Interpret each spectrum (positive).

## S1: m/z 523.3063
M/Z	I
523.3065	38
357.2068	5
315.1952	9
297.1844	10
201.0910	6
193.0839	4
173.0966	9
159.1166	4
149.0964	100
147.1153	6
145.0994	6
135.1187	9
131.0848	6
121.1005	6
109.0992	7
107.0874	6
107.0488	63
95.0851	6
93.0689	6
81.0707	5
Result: Ion formula probably C32H43O6+. Eluted at 9.9 min.
Annotated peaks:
- 93.0689 C7H9+
- 95.0851 C7H11+
- 107.0488 C7H7O+
- 131.0848 C10H11+
- 149.0964 C10H13O+
- 159.1166 C12H15+
- 173.0966 C12H13O+
- 201.0910 C13H13O2+
- 297.1844 C20H25O2+
- 315.1952 C20H27O3+
- 357.2068 C22H29O4+ (loss of C10H14O2)
- 523.3065 C32H43O6+ (precursor)

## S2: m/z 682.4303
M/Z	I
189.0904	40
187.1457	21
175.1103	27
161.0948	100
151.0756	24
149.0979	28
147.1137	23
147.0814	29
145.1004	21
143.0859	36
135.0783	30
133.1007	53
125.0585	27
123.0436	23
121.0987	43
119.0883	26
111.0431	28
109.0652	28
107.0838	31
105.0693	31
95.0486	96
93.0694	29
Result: Small ions: 151.0756 C9H11O2+, 145.1004 C11H13+, 143.0859 C11H11+, 109.0652 C7H9O+, 105.0693 C8H9+, 93.0694 C7H9+. No formula scored well. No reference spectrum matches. Eluted at 9.9 min.

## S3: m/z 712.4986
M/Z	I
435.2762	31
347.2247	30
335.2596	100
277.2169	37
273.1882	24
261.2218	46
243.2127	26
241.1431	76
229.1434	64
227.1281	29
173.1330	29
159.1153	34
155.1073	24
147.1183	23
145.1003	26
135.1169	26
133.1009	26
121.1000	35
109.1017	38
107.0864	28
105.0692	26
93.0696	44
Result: Small ions: 145.1003 C11H13+, 135.1169 C10H15+, 109.1017 C8H13+, 105.0692 C8H9+, 93.0696 C7H9+. No formula scored well. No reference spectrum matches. Eluted at 9.9 min.

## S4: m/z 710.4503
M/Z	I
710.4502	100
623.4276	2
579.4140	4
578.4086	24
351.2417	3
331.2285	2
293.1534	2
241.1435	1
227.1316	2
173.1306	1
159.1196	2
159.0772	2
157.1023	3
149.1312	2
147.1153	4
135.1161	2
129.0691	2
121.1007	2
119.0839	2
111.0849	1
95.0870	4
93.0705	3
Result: Small ions: 135.1161 C10H15+, 129.0691 C10H9+. No formula scored well. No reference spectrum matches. Eluted at 10.0 min.

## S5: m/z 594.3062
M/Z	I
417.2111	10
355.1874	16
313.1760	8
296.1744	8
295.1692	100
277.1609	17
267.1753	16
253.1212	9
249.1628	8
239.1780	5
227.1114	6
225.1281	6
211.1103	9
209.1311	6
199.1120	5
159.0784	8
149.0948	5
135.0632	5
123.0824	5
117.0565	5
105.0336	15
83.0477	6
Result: Ion C34H44NO8+, likely [M+NH4]+ of C34H40O8; structure open. Likely class: Prenol lipids. Eluted at 10.0 min.
Annotated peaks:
- 105.0336 C7H5O+
- 149.0948 C10H13O+
- 199.1120 C14H15O+
- 209.1311 C16H17+
- 211.1103 C15H15O+
- 227.1114 C8H19O7+
- 239.1780 C18H23+
- 249.1628 C19H21+
- 253.1212 C17H17O2+
- 295.1692 C20H23O2+

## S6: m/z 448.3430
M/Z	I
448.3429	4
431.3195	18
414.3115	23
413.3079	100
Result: Ion C27H46NO4+, likely [M+NH4]+ of C27H42O4; structure open. Eluted at 10.0 min.

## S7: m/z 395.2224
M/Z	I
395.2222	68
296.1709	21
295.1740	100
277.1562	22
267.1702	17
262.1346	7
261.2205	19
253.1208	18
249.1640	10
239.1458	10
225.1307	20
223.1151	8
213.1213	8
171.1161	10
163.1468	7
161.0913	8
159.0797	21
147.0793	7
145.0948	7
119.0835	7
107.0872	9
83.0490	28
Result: Ion formula probably C25H31O4+. Eluted at 10.0 min.

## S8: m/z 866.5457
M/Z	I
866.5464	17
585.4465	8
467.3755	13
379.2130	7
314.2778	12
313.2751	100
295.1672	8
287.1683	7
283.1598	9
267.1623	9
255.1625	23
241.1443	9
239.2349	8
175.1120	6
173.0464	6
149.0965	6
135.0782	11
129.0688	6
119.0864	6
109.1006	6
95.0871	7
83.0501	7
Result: Small ions: 149.0965 C10H13O+, 129.0688 C10H9+, 109.1006 C8H13+. No formula scored well. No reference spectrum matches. Eluted at 10.1 min.

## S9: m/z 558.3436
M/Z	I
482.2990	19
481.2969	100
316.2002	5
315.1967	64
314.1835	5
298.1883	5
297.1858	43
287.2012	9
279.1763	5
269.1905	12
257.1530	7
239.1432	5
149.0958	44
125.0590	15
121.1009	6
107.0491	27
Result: Ion formula probably C32H48NO7+. Eluted at 10.1 min.

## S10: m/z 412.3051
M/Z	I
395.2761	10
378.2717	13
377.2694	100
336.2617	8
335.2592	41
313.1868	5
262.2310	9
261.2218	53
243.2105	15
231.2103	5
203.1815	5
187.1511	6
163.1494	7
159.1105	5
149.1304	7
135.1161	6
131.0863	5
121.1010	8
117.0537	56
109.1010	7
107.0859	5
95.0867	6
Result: Ion formula probably C23H42NO5+. Eluted at 10.1 min.
Annotated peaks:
- 107.0859 C8H11+
- 109.1010 C8H13+
- 117.0537 C5H9O3+
- 135.1161 C10H15+
- 231.2103 C17H27+ (loss of C6H15NO5)
- 261.2218 C18H29O+ (loss of C5H13NO4)
- 377.2694 C23H37O4+ (loss of H2O + NH3)

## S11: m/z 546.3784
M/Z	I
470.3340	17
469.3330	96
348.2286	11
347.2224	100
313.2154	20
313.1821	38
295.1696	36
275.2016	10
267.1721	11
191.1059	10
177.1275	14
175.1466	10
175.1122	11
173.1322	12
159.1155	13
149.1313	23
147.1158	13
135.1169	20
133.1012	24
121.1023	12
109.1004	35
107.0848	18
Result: Ion C32H52NO6+, likely [M+NH4]+ of C32H48O6; structure open. Eluted at 10.1 min.
Annotated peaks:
- 107.0848 C8H11+
- 109.1004 C8H13+
- 135.1169 C10H15+
- 147.1158 C11H15+
- 149.1313 C11H17+
- 159.1155 C12H15+
- 173.1322 C13H17+
- 175.1122 C12H15O+
- 177.1275 C12H17O+
- 191.1059 C12H15O2+
- 295.1696 C20H23O2+
- 313.2154 C21H29O2+
- 347.2224 C21H31O4+ (loss of C11H21NO2)

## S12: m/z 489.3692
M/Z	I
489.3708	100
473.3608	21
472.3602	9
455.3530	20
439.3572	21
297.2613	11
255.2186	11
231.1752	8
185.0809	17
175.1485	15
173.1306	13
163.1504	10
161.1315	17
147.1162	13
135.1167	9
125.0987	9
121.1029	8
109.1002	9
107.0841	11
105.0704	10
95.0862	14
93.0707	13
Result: Small ions: 161.1315 C12H17+, 147.1162 C11H15+, 135.1167 C10H15+, 109.1002 C8H13+, 105.0704 C8H9+. No formula scored well. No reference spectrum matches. Eluted at 10.1 min.

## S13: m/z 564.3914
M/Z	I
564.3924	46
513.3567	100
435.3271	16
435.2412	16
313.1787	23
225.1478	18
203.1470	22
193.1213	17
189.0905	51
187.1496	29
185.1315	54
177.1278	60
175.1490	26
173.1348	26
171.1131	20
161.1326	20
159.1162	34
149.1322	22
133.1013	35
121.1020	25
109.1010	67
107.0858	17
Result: Small ions: 161.1326 C12H17+, 159.1162 C12H15+, 149.1322 C11H17+, 109.1010 C8H13+, 107.0858 C8H11+. No formula scored well. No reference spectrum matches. Eluted at 10.2 min.

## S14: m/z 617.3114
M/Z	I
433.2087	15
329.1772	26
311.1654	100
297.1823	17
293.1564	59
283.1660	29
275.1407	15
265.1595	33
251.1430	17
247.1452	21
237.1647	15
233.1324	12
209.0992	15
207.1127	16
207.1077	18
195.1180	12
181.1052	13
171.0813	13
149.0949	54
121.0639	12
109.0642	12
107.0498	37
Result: No formula scored well. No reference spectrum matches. Eluted at 10.2 min.

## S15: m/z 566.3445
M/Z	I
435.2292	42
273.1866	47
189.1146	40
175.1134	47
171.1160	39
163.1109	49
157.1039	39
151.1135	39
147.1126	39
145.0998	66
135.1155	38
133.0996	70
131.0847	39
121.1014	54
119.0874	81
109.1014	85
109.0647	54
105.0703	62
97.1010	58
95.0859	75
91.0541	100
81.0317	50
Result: Small ions: 171.1160 C13H15+, 147.1126 C6H15N2O2+, 131.0847 C10H11+, 109.1014 C8H13+, 109.0647 C7H9O+, 105.0703 C8H9+, 97.1010 C7H13+, 95.0859 C7H11+, 91.0541 C7H7+. Commonly read as 91.0541 (benzyl or tropylium), though other structures fit. No formula scored well. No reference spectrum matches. Eluted at 10.2 min.

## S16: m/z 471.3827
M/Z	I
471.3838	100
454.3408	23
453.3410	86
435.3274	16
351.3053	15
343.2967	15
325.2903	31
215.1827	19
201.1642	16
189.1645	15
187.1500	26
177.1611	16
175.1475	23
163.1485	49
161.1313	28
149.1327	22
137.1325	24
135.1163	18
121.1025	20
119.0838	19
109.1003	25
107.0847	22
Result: Small ions: 163.1485 C12H19+, 149.1327 C11H17+, 137.1325 C10H17+, 135.1163 C10H15+, 109.1003 C8H13+, 107.0847 C8H11+. No formula scored well. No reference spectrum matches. Eluted at 10.4 min.

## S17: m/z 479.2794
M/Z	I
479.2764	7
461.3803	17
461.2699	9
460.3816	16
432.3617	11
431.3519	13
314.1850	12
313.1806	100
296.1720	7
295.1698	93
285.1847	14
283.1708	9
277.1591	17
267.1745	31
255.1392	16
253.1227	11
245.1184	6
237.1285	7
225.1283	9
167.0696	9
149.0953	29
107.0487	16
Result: Ion C30H39O5+, likely [M+H]+ of C30H38O5; structure open. Likely class: Prenol lipids. Eluted at 10.4 min.
Annotated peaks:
- 107.0487 C7H7O+
- 149.0953 C10H13O+
- 167.0696 C9H11O3+
- 253.1227 C17H17O2+
- 267.1745 C19H23O+
- 277.1591 C20H21O+
- 285.1847 C19H25O2+ (loss of C11H14O3)
- 295.1698 C20H23O2+ (loss of C10H16O3)
- 313.1806 C20H25O3+ (loss of C10H14O2)
- 479.2764 C30H39O5+ (precursor)

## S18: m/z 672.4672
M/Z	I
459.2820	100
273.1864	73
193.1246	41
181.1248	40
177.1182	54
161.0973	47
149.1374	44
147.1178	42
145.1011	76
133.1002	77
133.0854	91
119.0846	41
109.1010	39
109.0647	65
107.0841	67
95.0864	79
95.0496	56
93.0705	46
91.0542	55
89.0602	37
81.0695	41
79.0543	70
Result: Small ions: 145.1011 C11H13+, 119.0846 C9H11+, 109.1010 C8H13+, 109.0647 C7H9O+, 95.0496 C6H7O+, 91.0542 C7H7+, 89.0602 C4H9O2+, 81.0695 C6H9+, 79.0543 C6H7+. Commonly read as 91.0542 (benzyl or tropylium), 89.0602 (polyethylene glycol unit), though other structures fit. No formula scored well. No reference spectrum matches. Eluted at 10.4 min.

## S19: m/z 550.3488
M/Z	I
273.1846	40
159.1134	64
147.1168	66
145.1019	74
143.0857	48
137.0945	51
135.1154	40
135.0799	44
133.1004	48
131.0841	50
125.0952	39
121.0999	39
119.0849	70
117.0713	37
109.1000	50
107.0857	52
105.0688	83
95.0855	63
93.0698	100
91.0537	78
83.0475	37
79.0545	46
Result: Small ions: 147.1168 C11H15+, 143.0857 C11H11+, 119.0849 C9H11+, 107.0857 C8H11+, 95.0855 C7H11+, 93.0698 C7H9+, 91.0537 C7H7+, 79.0545 C6H7+. Commonly read as 91.0537 (benzyl or tropylium), though other structures fit. No formula scored well. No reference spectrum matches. Eluted at 10.5 min.

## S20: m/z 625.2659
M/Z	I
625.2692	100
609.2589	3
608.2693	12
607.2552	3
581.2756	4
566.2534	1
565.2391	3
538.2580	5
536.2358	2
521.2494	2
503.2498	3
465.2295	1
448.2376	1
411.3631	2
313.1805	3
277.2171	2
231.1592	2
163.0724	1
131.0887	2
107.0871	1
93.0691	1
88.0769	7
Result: Losses from the precursor: H2O to 607.2552, CO2 to 581.2756. Small ions: 93.0691 C7H9+. No formula scored well. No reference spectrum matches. Eluted at 10.5 min.

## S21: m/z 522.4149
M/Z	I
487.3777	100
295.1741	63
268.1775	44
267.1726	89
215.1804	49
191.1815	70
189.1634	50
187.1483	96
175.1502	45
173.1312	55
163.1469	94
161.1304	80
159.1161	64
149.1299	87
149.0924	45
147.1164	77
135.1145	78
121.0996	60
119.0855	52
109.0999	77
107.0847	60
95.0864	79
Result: Ion formula probably C31H56NO5+. Eluted at 10.5 min.

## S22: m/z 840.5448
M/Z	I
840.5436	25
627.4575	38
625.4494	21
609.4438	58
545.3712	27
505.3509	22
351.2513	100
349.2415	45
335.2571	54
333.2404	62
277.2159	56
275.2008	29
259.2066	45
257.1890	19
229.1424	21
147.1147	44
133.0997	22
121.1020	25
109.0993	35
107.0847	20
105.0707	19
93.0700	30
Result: Small ions: 107.0847 C8H11+, 93.0700 C7H9+. No formula scored well. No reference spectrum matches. Eluted at 10.5 min.

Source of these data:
Sample origin: Euphorbia segetalis
Mass spectrometer: Maxis II q-TOF
Preparation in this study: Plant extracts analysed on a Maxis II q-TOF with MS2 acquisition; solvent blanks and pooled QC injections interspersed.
Dataset: Various plant parts
Repository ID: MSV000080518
